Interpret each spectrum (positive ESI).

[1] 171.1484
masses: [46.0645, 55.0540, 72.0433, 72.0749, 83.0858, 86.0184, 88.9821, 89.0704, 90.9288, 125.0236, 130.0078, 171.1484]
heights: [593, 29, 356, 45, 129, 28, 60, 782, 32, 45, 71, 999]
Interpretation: Likely formula C9H18N2O ([M+H]+, ion C9H19N2O+). Class: Organic carbonic acids and derivatives. This scan alone may not settle the call. Retention time: 7.7 min.
Candidates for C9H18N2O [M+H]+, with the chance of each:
- 3-Cyclohexyl-1,1-dimethylurea, CN(C)C(=O)NC1CCCCC1 (0.35)
- other (0.65)

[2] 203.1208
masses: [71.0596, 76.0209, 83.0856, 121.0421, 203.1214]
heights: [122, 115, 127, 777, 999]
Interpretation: Assigned ions: 121.0421 C3H9N2OS+, 83.0856 C6H11+, 71.0596 C3H7N2+. Likely formula C9H18N2OS ([M+H]+, ion C9H19N2OS+). Retention time: 7.7 min.

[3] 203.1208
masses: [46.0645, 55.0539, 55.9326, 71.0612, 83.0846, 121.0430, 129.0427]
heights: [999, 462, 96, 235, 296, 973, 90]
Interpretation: Likely formula C9H18N2OS ([M+H]+, ion C9H19N2OS+). This scan alone may not settle the call. Retention time: 7.7 min.

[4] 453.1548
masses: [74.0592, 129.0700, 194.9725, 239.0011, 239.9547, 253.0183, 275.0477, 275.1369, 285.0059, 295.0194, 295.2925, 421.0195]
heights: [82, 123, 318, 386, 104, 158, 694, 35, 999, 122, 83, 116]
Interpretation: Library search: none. No formula scored well. Small ions: 129.0700 C10H9+, 74.0592 C3H8NO+. Retention time: 7.7 min.

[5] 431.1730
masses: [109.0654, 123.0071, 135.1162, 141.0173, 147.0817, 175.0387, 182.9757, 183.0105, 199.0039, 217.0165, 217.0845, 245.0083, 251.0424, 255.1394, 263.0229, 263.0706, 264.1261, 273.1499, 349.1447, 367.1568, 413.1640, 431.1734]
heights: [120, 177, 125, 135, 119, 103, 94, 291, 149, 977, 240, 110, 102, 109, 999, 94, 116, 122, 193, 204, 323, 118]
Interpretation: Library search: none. No formula scored well. Mass differences fit CH2O2 + H2O to 367.1568. Small ions: 135.1162 C10H15+. Retention time: 7.7 min.

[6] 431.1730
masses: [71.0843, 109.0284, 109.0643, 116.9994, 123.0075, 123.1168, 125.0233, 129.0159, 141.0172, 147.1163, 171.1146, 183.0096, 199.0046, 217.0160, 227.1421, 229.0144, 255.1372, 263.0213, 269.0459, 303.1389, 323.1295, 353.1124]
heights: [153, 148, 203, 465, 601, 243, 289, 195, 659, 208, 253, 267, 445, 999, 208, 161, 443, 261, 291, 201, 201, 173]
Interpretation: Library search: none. No formula scored well. Small ions: 147.1163 C11H15+, 125.0233 C6H5O3+, 123.1168 C9H15+, 109.0643 C7H9O+, 109.0284 C6H5O2+. Retention time: 7.7 min.

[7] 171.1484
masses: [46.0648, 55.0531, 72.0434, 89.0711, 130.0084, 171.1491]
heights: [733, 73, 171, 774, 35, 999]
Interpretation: Assigned ions: 89.0711 C3H9N2O+, 72.0434 C3H6NO+, 46.0648 C2H8N+. [M+H]+ of C9H18N2O, probably 3-Cyclohexyl-1,1-dimethylurea, CN(C)C(=O)NC1CCCCC1. Class: Organic carbonic acids and derivatives. Retention time: 7.7 min.
Candidates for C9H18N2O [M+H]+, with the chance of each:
- 3-Cyclohexyl-1,1-dimethylurea, CN(C)C(=O)NC1CCCCC1 (0.72)
- other (0.28)

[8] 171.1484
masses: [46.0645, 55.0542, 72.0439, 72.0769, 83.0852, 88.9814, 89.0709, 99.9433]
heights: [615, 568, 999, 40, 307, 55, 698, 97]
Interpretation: Peaks explained: 89.0709 C3H9N2O+, 72.0439 C3H6NO+, 55.0542 C4H7+, 46.0645 C2H8N+. [M+H]+ of C9H18N2O, probably 3-Cyclohexyl-1,1-dimethylurea, CN(C)C(=O)NC1CCCCC1. Class: Organic carbonic acids and derivatives. Retention time: 7.7 min.
Candidates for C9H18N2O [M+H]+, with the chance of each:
- 3-Cyclohexyl-1,1-dimethylurea, CN(C)C(=O)NC1CCCCC1 (0.74)
- other (0.26)

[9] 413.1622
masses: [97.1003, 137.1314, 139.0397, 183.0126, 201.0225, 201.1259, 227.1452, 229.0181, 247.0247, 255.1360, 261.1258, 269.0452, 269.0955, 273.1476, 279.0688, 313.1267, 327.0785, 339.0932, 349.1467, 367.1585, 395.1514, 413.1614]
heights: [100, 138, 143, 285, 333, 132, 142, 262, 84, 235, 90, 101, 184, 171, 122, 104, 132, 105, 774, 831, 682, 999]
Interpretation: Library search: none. No formula scored well. Mass differences fit H2O to 395.1514, CH2O2 + H2O to 349.1467. Small ions: 97.1003 C7H13+. Retention time: 7.7 min.

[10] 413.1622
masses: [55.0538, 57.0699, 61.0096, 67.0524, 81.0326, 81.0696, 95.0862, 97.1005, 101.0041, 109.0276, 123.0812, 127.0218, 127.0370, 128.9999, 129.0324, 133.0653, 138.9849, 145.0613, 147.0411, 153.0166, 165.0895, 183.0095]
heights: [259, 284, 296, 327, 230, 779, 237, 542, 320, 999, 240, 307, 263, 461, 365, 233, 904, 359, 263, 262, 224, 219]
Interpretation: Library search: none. No formula scored well. Small ions: 97.1005 C7H13+, 81.0696 C6H9+, 57.0699 C4H9+, 55.0538 C4H7+. Retention time: 7.8 min.

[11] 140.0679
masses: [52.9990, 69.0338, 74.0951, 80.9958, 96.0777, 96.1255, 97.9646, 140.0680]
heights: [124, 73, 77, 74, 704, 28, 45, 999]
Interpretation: Main product ions: 96.0777 C4H11NNa+, 52.9990 CH2NaO+. Likely formula C5H11NO2 ([M+Na]+, ion C5H11NNaO2+). Retention time: 7.8 min.

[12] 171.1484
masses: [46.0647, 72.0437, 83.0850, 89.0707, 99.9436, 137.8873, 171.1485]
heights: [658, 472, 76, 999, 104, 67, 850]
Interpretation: [M+H]+ of C9H18N2O, probably 3-Cyclohexyl-1,1-dimethylurea, CN(C)C(=O)NC1CCCCC1. Class: Organic carbonic acids and derivatives. Retention time: 7.8 min.
Candidates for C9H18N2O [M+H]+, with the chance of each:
- 3-Cyclohexyl-1,1-dimethylurea, CN(C)C(=O)NC1CCCCC1 (0.72)
- other (0.28)

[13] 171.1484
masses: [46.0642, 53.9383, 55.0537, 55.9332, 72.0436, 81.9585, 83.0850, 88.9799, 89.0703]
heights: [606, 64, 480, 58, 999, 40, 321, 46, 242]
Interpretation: Fragment formulas: 72.0436 C3H6NO+, 55.0537 C4H7+, 46.0642 C2H8N+. [M+H]+ of C9H18N2O, probably 3-Cyclohexyl-1,1-dimethylurea, CN(C)C(=O)NC1CCCCC1. Class: Organic carbonic acids and derivatives. Retention time: 7.8 min.
Candidates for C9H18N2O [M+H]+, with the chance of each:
- 3-Cyclohexyl-1,1-dimethylurea, CN(C)C(=O)NC1CCCCC1 (0.74)
- other (0.26)

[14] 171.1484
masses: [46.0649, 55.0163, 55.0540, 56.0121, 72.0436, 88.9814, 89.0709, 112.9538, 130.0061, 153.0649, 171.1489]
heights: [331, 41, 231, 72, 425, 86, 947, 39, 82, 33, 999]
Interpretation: Assigned ions: 89.0709 C3H9N2O+, 72.0436 C3H6NO+, 56.0121 C2H2NO+, 55.0540 C4H7+, 46.0649 C2H8N+. [M+H]+ of C9H18N2O, probably 3-Cyclohexyl-1,1-dimethylurea, CN(C)C(=O)NC1CCCCC1. Class: Organic carbonic acids and derivatives. Retention time: 7.8 min.
Candidates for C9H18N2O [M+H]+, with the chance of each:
- 3-Cyclohexyl-1,1-dimethylurea, CN(C)C(=O)NC1CCCCC1 (0.71)
- other (0.29)

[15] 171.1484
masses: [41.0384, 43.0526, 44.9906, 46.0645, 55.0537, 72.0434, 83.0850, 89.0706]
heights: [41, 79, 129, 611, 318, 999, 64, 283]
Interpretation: Fragments: 72.0434 C3H6NO+, 55.0537 C4H7+, 46.0645 C2H8N+. [M+H]+ of C9H18N2O, probably 3-Cyclohexyl-1,1-dimethylurea, CN(C)C(=O)NC1CCCCC1. Class: Organic carbonic acids and derivatives. Retention time: 7.8 min.
Candidates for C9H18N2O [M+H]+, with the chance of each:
- 3-Cyclohexyl-1,1-dimethylurea, CN(C)C(=O)NC1CCCCC1 (0.74)
- other (0.26)

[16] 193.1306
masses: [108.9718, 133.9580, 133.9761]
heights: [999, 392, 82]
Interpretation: The ion is C9H18N2NaO+. Another ion of the same compound would help confirm this. Much of the strong signal is not assigned to this ion. Retention time: 7.8 min.

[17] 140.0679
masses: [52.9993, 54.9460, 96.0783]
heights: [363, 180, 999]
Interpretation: Fragments: 96.0783 C4H11NNa+, 52.9993 CH2NaO+. Likely formula C5H11NO2 ([M+Na]+, ion C5H11NNaO2+). Retention time: 7.8 min.
Candidates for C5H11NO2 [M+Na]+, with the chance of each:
- Amyl nitrite, CC(C)CCON=O (0.14)
- VALINE, CC(C)C(N)C(=O)O (0.06)
- Isovaline, CCC(C)(N)C(=O)O (0.05)
- other (0.75)

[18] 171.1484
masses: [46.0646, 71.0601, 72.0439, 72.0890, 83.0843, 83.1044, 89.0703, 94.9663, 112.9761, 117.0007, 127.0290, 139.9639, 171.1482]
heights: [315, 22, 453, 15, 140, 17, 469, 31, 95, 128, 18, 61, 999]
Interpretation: Fragment formulas: 89.0703 C3H9N2O+, 83.0843 C6H11+, 72.0439 C3H6NO+, 46.0646 C2H8N+. [M+H]+ of C9H18N2O, probably 3-Cyclohexyl-1,1-dimethylurea, CN(C)C(=O)NC1CCCCC1. Class: Organic carbonic acids and derivatives. Retention time: 7.8 min.
Candidates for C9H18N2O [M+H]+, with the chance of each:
- 3-Cyclohexyl-1,1-dimethylurea, CN(C)C(=O)NC1CCCCC1 (0.71)
- other (0.29)

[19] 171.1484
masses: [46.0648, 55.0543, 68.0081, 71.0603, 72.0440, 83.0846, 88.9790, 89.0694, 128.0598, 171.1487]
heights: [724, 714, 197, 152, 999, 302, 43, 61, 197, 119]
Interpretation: [M+H]+ of C9H18N2O, probably 3-Cyclohexyl-1,1-dimethylurea, CN(C)C(=O)NC1CCCCC1. Class: Organic carbonic acids and derivatives. Retention time: 7.9 min.
Candidates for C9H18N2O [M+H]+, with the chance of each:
- 3-Cyclohexyl-1,1-dimethylurea, CN(C)C(=O)NC1CCCCC1 (0.72)
- other (0.28)

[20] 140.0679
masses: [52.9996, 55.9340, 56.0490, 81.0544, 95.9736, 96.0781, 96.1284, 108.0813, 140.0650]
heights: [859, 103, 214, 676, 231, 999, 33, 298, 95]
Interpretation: Fragment formulas: 96.0781 C4H11NNa+, 56.0490 C3H6N+, 52.9996 CH2NaO+. Best ion formula, uncertain: C5H11NNaO2+. Retention time: 7.9 min.

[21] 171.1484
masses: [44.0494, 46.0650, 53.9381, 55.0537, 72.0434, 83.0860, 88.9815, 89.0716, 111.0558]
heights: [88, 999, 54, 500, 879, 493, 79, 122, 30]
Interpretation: Main product ions: 72.0434 C3H6NO+, 55.0537 C4H7+, 46.0650 C2H8N+. [M+H]+ of C9H18N2O, probably 3-Cyclohexyl-1,1-dimethylurea, CN(C)C(=O)NC1CCCCC1. Class: Organic carbonic acids and derivatives. Retention time: 7.9 min.
Candidates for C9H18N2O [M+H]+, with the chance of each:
- 3-Cyclohexyl-1,1-dimethylurea, CN(C)C(=O)NC1CCCCC1 (0.74)
- other (0.26)

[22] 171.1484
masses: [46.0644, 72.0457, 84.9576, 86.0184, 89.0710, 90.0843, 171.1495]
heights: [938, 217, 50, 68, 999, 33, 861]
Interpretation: Assigned ions: 89.0710 C3H9N2O+, 46.0644 C2H8N+. [M+H]+ of C9H18N2O, probably 3-Cyclohexyl-1,1-dimethylurea, CN(C)C(=O)NC1CCCCC1. Class: Organic carbonic acids and derivatives. Retention time: 7.9 min.
Candidates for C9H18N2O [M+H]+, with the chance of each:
- 3-Cyclohexyl-1,1-dimethylurea, CN(C)C(=O)NC1CCCCC1 (0.71)
- other (0.29)

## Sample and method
Source: Aspergillus section Flavi
Mass spectrometer: Agilent Quadrupole Time-of-Flight LC/MS
Preparation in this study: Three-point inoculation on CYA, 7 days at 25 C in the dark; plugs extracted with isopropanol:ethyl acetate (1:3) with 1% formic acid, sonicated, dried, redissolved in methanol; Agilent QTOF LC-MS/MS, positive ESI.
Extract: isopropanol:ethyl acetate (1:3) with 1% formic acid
Time: 7 days
Medium: Czapek yeast agar (CYA)
Material: agar culture plugs
Title: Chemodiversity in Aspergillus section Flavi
